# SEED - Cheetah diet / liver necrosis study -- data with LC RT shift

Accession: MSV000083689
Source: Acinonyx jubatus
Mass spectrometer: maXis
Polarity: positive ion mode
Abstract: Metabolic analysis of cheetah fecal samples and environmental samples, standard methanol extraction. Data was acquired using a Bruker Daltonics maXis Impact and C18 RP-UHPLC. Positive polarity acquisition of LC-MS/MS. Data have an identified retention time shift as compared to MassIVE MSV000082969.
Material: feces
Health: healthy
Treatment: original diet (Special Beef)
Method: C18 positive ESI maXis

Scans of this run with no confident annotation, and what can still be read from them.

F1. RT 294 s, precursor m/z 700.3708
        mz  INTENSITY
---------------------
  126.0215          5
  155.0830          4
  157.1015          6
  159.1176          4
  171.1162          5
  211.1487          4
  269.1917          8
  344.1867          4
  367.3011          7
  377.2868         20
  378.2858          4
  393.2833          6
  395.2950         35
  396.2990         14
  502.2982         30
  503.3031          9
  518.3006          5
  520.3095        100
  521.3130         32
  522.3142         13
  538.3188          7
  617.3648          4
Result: Losses from the precursor: C6H12O6 to 520.3095. Fragments with one fitting formula: 157.1015 C12H13+.

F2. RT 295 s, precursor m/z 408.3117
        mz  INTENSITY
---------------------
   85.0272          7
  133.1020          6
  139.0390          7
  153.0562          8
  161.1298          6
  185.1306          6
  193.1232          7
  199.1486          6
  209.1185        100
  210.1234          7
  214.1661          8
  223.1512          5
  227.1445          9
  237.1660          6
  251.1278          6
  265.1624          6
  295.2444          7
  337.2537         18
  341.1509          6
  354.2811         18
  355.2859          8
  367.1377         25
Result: Losses from the precursor: 3 H2O to 354.2811. Fragments with one fitting formula: 139.0390 C7H7O3+.

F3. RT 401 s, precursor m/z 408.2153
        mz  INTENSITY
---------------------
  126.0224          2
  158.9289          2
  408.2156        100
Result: Tentative composition C25H30NO4+. Possibly formed in the source.

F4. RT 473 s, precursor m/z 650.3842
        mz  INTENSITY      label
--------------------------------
  122.0599         83  C7H8NO+
  123.0669          7
  128.0535         31 C6H10NS+
  160.0412          9
  163.0860          7 C9H11N2O+
  174.0591        100 C7H12NO2S+
  189.0696         58
  191.0843         46 C7H15N2O2S+
  192.0862          7
  217.0615         40 C11H9N2O3+
  229.0585          8
  235.0764         15 C16H11O2+
  255.0466          9
  275.0658         37 C13H11N2O5+
  284.3022          6
  323.1071         47
  349.0859         73
  350.0891         15
  388.3192         19
  389.3256          9
  416.3279          7 C25H42N3O2+
  606.3986         10
Result: Tentative composition C34H56N3O7S+.
